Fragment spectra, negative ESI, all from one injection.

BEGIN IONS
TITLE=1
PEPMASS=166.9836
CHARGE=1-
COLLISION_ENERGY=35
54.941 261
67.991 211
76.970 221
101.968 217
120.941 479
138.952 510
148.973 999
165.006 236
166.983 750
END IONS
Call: Reads as inorganic or metal-containing ion. (p = 0.80). Elutes at 13.5 min.

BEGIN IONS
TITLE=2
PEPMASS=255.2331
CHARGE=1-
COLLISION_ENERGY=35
59.014 999 C2H3O2-
156.990 70
255.233 632 precursor
END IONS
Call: Ion formula C16H31O2-; adduct and structure open. A better scan would help confirm this. (p = 0.98). Elutes at 13.5 min.
Candidates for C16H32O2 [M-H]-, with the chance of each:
  22% Tetradecyl acetate, CCCCCCCCCCCCCCOC(C)=O
  4% tetradecan-2-yl acetate, CCCCCCCCCCCCC(C)OC(C)=O
  74% none of these

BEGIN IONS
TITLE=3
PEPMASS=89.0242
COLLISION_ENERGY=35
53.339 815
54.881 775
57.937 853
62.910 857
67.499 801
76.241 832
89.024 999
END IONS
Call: Ion formula C3H5O3-; adduct and structure open. May be an in-source fragment. Much of the strong signal is not assigned to this ion. Elutes at 13.6 min.

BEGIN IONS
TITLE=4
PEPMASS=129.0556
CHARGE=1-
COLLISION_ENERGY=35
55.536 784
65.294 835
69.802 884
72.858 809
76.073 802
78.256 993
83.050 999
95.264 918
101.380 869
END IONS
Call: Ion formula probably C6H9O3-. A better scan would help confirm this. Much of the strong signal is not assigned to this ion. Elutes at 13.5 min.

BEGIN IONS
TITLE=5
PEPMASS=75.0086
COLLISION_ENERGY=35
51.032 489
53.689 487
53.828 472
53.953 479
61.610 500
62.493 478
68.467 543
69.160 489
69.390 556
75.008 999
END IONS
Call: Ion formula probably C2H3O3-. May be an in-source fragment. Much of the strong signal is not assigned to this ion. Elutes at 13.5 min.

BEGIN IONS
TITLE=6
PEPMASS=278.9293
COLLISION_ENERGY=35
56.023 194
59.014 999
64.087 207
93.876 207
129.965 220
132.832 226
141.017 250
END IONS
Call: Likely salt cluster ion: C4H6O8ClNaK-. A better scan would help confirm this. (p = 0.95). Elutes at 13.5 min.

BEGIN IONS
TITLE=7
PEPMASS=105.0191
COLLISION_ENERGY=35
59.014 999 C2H3O2-
END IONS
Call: Ion formula C3H5O4-; adduct and structure open. A better scan would help confirm this. (p = 0.98). Elutes at 13.5 min.

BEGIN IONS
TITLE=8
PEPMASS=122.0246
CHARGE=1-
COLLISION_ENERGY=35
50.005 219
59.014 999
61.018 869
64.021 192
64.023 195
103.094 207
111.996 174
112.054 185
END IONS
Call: Ion formula C6H4NO2-; adduct and structure open. A better scan would help confirm this. Elutes at 13.6 min.

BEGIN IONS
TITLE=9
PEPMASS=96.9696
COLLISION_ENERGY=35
54.346 79
60.993 999 CHO3-
70.256 96
74.227 89
78.959 788 CClO2-
83.439 75
86.948 77
END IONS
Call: Ion CH2ClO3-, likely [M-H]- of CH3ClO3; structure open. A better scan would help confirm this. (p = 0.75). Elutes at 13.5 min.
Candidates, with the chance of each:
  28% chloromethanetriol, OC(O)(O)Cl as [M-H]-
  9% Carbonic acid, O=C(O)O as [M+Cl]-
  63% none of these

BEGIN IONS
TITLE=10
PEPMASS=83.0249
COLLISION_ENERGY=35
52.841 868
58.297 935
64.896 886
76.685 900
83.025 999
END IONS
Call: Ion formula probably C3H3N2O-. A better scan would help confirm this. Much of the strong signal is not assigned to this ion. Elutes at 13.5 min.

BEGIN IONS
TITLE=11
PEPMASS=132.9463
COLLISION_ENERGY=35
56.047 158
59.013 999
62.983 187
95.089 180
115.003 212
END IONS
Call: No annotation. Elutes at 13.5 min.

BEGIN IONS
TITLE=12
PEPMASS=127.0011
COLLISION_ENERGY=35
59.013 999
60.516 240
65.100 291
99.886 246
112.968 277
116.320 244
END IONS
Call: Ion formula probably C3H4NaO4-. This ion alone may not settle the call. Much of the strong signal is not assigned to this ion. Elutes at 13.5 min.

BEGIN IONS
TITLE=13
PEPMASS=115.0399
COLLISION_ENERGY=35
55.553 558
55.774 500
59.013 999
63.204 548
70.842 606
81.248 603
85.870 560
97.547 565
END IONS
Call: Ion formula C5H7O3-; adduct and structure open. A better scan would help confirm this. Much of the strong signal is not assigned to this ion. The spectrum may be mixed. Elutes at 13.5 min.

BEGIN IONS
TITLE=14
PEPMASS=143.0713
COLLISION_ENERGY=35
59.014 999 C2H3O2-
END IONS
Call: Ion C7H11O3-, likely [M-H]- of C7H12O3; structure open. (p = 0.70) The spectrum may be mixed. Elutes at 13.5 min.

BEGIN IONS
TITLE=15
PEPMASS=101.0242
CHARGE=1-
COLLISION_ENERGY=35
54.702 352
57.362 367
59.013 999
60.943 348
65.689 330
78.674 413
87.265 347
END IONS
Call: Ion formula C4H5O3-; adduct and structure open. A better scan would help confirm this. Much of the strong signal is not assigned to this ion. Elutes at 13.5 min.

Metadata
Organism: Vibrio cholerae
Instrument: Thermo Fusion Orbitrap
Study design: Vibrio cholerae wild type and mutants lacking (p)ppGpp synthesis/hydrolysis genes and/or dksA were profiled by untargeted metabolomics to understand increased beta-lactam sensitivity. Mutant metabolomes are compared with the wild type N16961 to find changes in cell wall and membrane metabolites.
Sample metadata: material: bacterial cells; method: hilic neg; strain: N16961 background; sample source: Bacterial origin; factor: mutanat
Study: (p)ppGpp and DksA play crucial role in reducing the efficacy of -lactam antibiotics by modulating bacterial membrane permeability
